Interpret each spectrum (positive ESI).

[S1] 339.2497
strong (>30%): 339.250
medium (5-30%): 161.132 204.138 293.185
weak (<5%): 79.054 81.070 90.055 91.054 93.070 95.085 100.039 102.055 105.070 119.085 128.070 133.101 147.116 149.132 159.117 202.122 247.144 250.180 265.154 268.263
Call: Composition C18H36NaO4+; not identified further. Another ion of the same compound would help confirm this. tR 4.8 min.

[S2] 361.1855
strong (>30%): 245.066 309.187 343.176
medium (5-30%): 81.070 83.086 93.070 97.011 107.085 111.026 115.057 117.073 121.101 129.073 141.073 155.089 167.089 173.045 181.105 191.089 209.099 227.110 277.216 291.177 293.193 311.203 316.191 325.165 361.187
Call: Precursor loses H2O to 343.176, 2 H2O to 325.165. Ranked ion formulas (unconfirmed): C18H33O3S2+ (97% of fragment height). Assuming C18H33O3S2+: fragment formulas: 343.176 C18H31O2S2+, 325.165 C18H29OS2+, 311.203 C18H31O2S+, 309.187 C18H29O2S+, 293.193 C18H29OS+, 291.177 C18H27OS+, 277.216 C18H29O2+, 245.066 C11H17O2S2+, 227.110 C12H19O2S+, 209.099 C12H17OS+, 191.089 C12H15S+, 181.105 C11H17S+, 173.045 C8H13S2+, 167.089 C10H15S+, 155.089 C9H15S+, 141.073 C8H13S+, 129.073 C7H13S+, 121.101 C9H13+, 117.073 C6H13S+, 115.057 C6H11S+, 111.026 C6H7S+, 107.085 C8H11+, 97.011 C5H5S+, 93.070 C7H9+, 83.086 C6H11+, 81.070 C6H9+. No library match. tR 4.8 min.

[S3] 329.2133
strong (>30%): 79.054 [C6H7+] 81.070 [C6H9+] 83.085 [C6H11+] 93.070 [C7H9+] 95.085 [C7H11+] 97.011 [C5H5S+] 107.085 [C8H11+] 109.101 [C8H13+] 133.068 [C6H13OS+] 141.073 [C8H13S+] 151.057 [C9H11S+] 155.089 [C9H15S+] 205.089 [C9H17O3S+] 293.192 [C18H29OS+ (2 H2O lost)] 311.203 [C18H31O2S+ (H2O lost)]
medium (5-30%): 85.011 [C4H5S+] 87.026 [C4H7S+] 91.054 [C7H7+] 105.070 [C8H9+] 119.086 [C9H11+] 121.101 [C9H13+] 133.101 [C10H13+] 135.080 [C9H11O+] 135.116 [C10H15+] 159.083 [C8H15OS+] 169.068 [C9H13OS+] 181.105 [C11H17S+] 187.079 [C9H15O2S+]
Call: Tentative composition C18H33O3S+. tR 4.8 min.

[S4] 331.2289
strong (>30%): 313.219 [C18H33O2S+ (H2O lost)]
medium (5-30%): 81.070 [C6H9+] 87.026 [C4H7S+] 95.085 [C7H11+] 109.101 [C8H13+] 211.115 295.208 [C18H31OS+ (2 H2O lost)] 331.229 [C18H35O3S+ precursor]
weak (<5%): 79.054 83.086 93.070 97.010 97.101 101.042 107.085 113.042 115.057 121.101 123.117 129.073 [C7H13S+] 133.101 135.117 137.042 159.117 171.120 193.104 197.136 285.224
Call: Ion C18H35O3S+, likely [M+H]+ of C18H34O3S; structure open. tR 4.6 min.
Candidates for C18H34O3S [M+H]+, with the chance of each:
- O=C(O)CCCCCCCC1CCC(CCCCCCO)S1 (in silico), p=7%
- 8-[3-[(2R)-2-hydroxyoctyl]thiiran-2-yl]octanoic acid, CCCCCCC(O)CC1SC1CCCCCCCC(=O)O, p=4%
- not listed, p=89%

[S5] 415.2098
strong (>30%): 133.065 [C9H9O+]
medium (5-30%): 91.054 [C7H7+] 92.057 93.061 322.264 323.267
weak (<5%): 95.049 105.070 107.085 113.059 119.085 [C9H11+] 131.070 151.075 281.138 302.201 303.204 321.261
Call: Tentatively Dimethyldibenzylidene sorbitol, Cc1ccc(C2OC3COC(c4ccc(C)c(C)c4)OC3C(C(O)CO)O2)cc1C or a related isomer (C24H30O6, [M+H]+). tR 4.9 min.
Candidates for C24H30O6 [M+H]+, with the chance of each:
- Dimethyldibenzylidene sorbitol, Cc1ccc(C2OC3COC(c4ccc(C)c(C)c4)OC3C(C(O)CO)O2)cc1C, p=24%
- Cc1cc(C)cc(C2OC3COC(c4cc(C)cc(C)c4)OC3C(C(O)CO)O2)c1, p=8%
- CCc1ccc(C2OC3COC(c4ccc(CC)cc4)OC3C(C(O)CO)O2)cc1, p=6%
- Cc1ccc(C2OC3COC(c4ccc(C)cc4C)OC3C(C(O)CO)O2)c(C)c1, p=5%
- Cc1ccc(C2OCC(C(O)C(O)C3COC(c4ccc(C)c(C)c4)O3)O2)cc1C, p=5%
- not listed, p=52%

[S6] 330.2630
strong (>30%): 81.070 [C6H9+] 93.070 [C7H9+] 109.101 [C8H13+] 147.084 173.117 [C9H17O3+] 182.108 277.216 [C18H29O2+ (2 H2O + NH3 lost)] 294.196 312.206
medium (5-30%): 79.054 [C6H7+] 83.086 [C6H11+] 95.085 [C7H11+] 97.101 [C7H13+] 105.070 [C8H9+] 107.086 [C8H11+] 111.026 119.086 [C9H11+] 121.101 [C9H13+] 133.101 [C10H13+] 135.116 [C10H15+] 139.112 [C9H15O+] 147.117 [C11H15+] 148.087 [C10H12O+•] 149.132 [C11H17+] 155.106 [C9H15O2+] 181.105 195.138 295.226 [C18H31O3+ (H2O + NH3 lost)]
Call: Ion C18H36NO4+, likely [M+NH4]+ of C18H32O4; structure open. tR 4.6 min.

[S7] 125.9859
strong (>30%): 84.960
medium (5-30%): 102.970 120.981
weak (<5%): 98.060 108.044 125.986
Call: Reads as calcium adduct ion (CaC3H4NO2+). tR 4.9 min.

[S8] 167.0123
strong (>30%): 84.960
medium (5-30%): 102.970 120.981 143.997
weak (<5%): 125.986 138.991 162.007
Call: Reads as inorganic or metal-containing ion. tR 4.5 min.

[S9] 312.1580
strong (>30%): 112.075 [C6H10NO+] 169.064 [C12H9O+] 227.070 [C14H11O3+ (C5H11N lost)]
medium (5-30%): 84.081 [C5H10N+ tetrahydropyridinium (piperidine type)] 86.096 [C5H12N+] 131.049 [C9H7O+] 141.070 [C11H9+] 161.060 [C10H9O2+] 197.059 [C13H9O2+] 199.075 [C13H11O2+] 312.158 [C19H22NO3+ precursor]
weak (<5%): 103.054 138.091 159.044 164.107 [C10H14NO+] 187.075 215.070
Call: [M+H]+ of C19H21NO3, probably Piperettine, O=C(C=CC=CC=Cc1ccc2c(c1)OCO2)N1CCCCC1. Class: Benzodioxoles. tR 4.7 min.
Candidates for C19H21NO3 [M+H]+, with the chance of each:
- Piperettine, O=C(C=CC=CC=Cc1ccc2c(c1)OCO2)N1CCCCC1, p=72%
- not listed, p=28%

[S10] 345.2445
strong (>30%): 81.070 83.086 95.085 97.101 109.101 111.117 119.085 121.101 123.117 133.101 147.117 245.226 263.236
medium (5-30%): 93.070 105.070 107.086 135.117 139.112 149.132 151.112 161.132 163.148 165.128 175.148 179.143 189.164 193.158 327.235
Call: Precursor loses H2O to 327.235. Ranked ion formulas (unconfirmed): C19H37O3S+ (100% of fragment height). Assuming C19H37O3S+: main product ions: 327.235 C19H35O2S+, 263.236 C18H31O+, 245.226 C18H29+, 193.158 C13H21O+, 189.164 C14H21+, 179.143 C12H19O+, 175.148 C13H19+, 165.128 C11H17O+, 163.148 C12H19+, 161.132 C12H17+, 151.112 C10H15O+, 149.132 C11H17+, 147.117 C11H15+, 139.112 C9H15O+, 135.117 C10H15+, 133.101 C10H13+, 123.117 C9H15+, 121.101 C9H13+, 119.085 C9H11+, 111.117 C8H15+, 109.101 C8H13+, 107.086 C8H11+, 105.070 C8H9+, 97.101 C7H13+, 95.085 C7H11+, 93.070 C7H9+, 83.086 C6H11+, 81.070 C6H9+. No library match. tR 4.9 min.

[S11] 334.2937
strong (>30%): 81.070 [C6H9+] 83.086 [C6H11+] 95.085 [C7H11+] 97.101 [C7H13+] 109.101 [C8H13+] 111.117 [C8H15+] 123.117 [C9H15+] 141.127 [C9H17O+] 155.143 [C10H19O+] 245.226 [C18H29+ (H11NO4 lost)] 263.236 [C18H31O+ (H9NO3 lost)] 281.247 [C18H33O2+ (2 H2O + NH3 lost)] 299.257 [C18H35O3+ (H2O + NH3 lost)]
medium (5-30%): 85.101 [C6H13+] 107.085 [C8H11+] 119.085 [C9H11+] 121.101 [C9H13+] 125.132 [C9H17+] 133.101 [C10H13+] 135.117 [C10H15+] 137.132 [C10H17+] 147.116 [C11H15+] 151.111 [C10H15O+] 161.132 [C12H17+] 165.128 [C11H17O+] 175.148 [C13H19+] 179.143 [C12H19O+] 189.164
Call: Likely 9,10-Dihydroxystearic acid, CCCCCCCCC(O)C(O)CCCCCCCC(=O)O or a close isomer (C18H36O4, [M+NH4]+). Class: Fatty Acyls. tR 4.8 min.
Candidates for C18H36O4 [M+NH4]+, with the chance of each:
- 9,10-Dihydroxystearic acid, CCCCCCCCC(O)C(O)CCCCCCCC(=O)O, p=47%
- 9,18-dihydroxyoctadecanoic acid, O=C(O)CCCCCCCC(O)CCCCCCCCCO, p=5%
- 10,11-dihydroxy stearic acid, CCCCCCCC(O)C(O)CCCCCCCCC(=O)O, p=4%
- 10,18-dihydroxyoctadecanoic acid, O=C(O)CCCCCCCCC(O)CCCCCCCCO, p=4%
- 8,10-dihydroxyoctadecanoic acid, CCCCCCCCC(O)CC(O)CCCCCCC(=O)O, p=3%
- not listed, p=37%

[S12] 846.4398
strong (>30%): 119.085 [C9H11+]
medium (5-30%): 135.080 [C9H11O+] 281.138 [C15H21O5+] 415.211 [C24H31O6+]
weak (<5%): 91.054 107.085 [C8H11+] 111.044 129.054 133.065 147.065 295.116
Call: Tentatively Dimethyldibenzylidene sorbitol, Cc1ccc(C2OC3COC(c4ccc(C)c(C)c4)OC3C(C(O)CO)O2)cc1C or a related isomer (C24H30O6, [2M+NH4]+). Another ion of the same compound would help confirm this. tR 4.5 min.

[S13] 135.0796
strong (>30%): 107.085 [C8H11+ (CO lost)]
medium (5-30%): 91.054 [C7H7+ (C2H4O lost)] 105.070 [C8H9+ (CH2O lost)] 135.080 [C9H11O+ precursor]
weak (<5%): 79.054 107.049 109.065 [C7H9O+ (C2H2 lost)] 124.052
Call: Ion C9H11O+, likely [M+H]+ of C9H10O; structure open. tR 4.5 min.
Candidates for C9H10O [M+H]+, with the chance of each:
- 3,4-Dimethylbenzaldehyde, Cc1ccc(C=O)cc1C, p=15%
- 2,4-Dimethylbenzaldehyde, Cc1ccc(C=O)c(C)c1, p=7%
- 3,5-Dimethylbenzaldehyde, Cc1cc(C)cc(C=O)c1, p=4%
- not listed, p=74%

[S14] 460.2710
strong (>30%): 133.065 [C9H9O+]
medium (5-30%): 113.060 [C6H9O2+] 119.085 [C9H11+] 180.011 263.127 [C15H19O4+] 281.138 [C15H21O5+]
weak (<5%): 81.070 85.065 95.049 95.085 97.101 105.070 107.085 125.096 131.070 [C6H11O3+] 135.081 151.075 158.060 164.016 174.037 189.112 270.149 274.125 279.231 [C18H31O2+] 284.163 298.179 398.252 442.240
Call: Tentative composition C26H38NO6+. tR 4.8 min.

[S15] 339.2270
strong (>30%): 161.132 [C12H17+] 204.138 [C13H18NO+] 293.185 [C16H25N2O3+ (C2H6O lost)]
medium (5-30%): 81.070 [C6H9+] 102.055 [C4H8NO2+] 105.070 [C8H9+] 119.085 [C9H11+] 128.070 [C6H10NO2+] 133.101 [C10H13+] 159.117 [C12H15+] 202.122 247.144 265.154 [C14H21N2O3+ (C4H10O lost)]
weak (<5%): 79.054 [C6H7+] 86.096 90.055 91.054 [C7H7+] 93.070 95.085 100.039 121.101 135.116 147.117 [C11H15+] 149.132 221.165 222.149 250.179 268.263
Call: Ion C18H31N2O4+, likely [M+H]+ of C18H30N2O4; structure open. tR 4.8 min.

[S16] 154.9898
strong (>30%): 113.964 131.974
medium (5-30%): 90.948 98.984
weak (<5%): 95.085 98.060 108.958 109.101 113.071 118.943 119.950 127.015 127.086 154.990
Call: Reads as inorganic or metal-containing ion. tR 4.9 min.

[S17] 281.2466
strong (>30%): 133.065
medium (5-30%): 81.070 [C6H9+] 83.086 [C6H11+] 95.085 [C7H11+] 97.101 [C7H13+] 105.070 [C8H9+] 107.085 [C8H11+] 109.101 [C8H13+] 111.117 [C8H15+] 119.085 [C9H11+] 121.101 [C9H13+] 123.117 [C9H15+] 133.101 [C10H13+] 135.080 [C9H11O+] 147.116 [C11H15+] 149.132 [C11H17+] 161.132 175.148 245.226 [C18H29+ (2 H2O lost)] 263.235 [C18H31O+ (H2O lost)]
weak (<5%): 82.066 85.101 93.070 135.116 137.096 151.111 165.127 179.154
Call: Composition C18H33O2+; not identified further. tR 4.8 min.

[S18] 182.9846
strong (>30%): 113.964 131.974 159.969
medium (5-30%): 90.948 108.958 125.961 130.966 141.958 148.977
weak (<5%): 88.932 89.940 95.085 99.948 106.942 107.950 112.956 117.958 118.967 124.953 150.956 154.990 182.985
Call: Reads as iron adduct ion (FeC5H7N2O2+). tR 4.8 min.

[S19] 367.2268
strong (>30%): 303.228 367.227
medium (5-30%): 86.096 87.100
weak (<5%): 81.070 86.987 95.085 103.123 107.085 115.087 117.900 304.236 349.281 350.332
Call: Low-mass fragments fit 115.087 C5H11N2O+, 86.096 C5H12N+. Commonly read as 86.096 (leucine or isoleucine immonium), though other structures fit. Formula: undetermined. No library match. tR 4.9 min.

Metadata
Source: Homo sapiens
MS platform: Q Exactive
Clinical group: no disease reported
Material: tooth powder
Method: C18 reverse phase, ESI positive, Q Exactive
Extract: methanol-water (1:1)
Data set: phase2 1000 teeth
Keywords: Teeth, Stains
Repository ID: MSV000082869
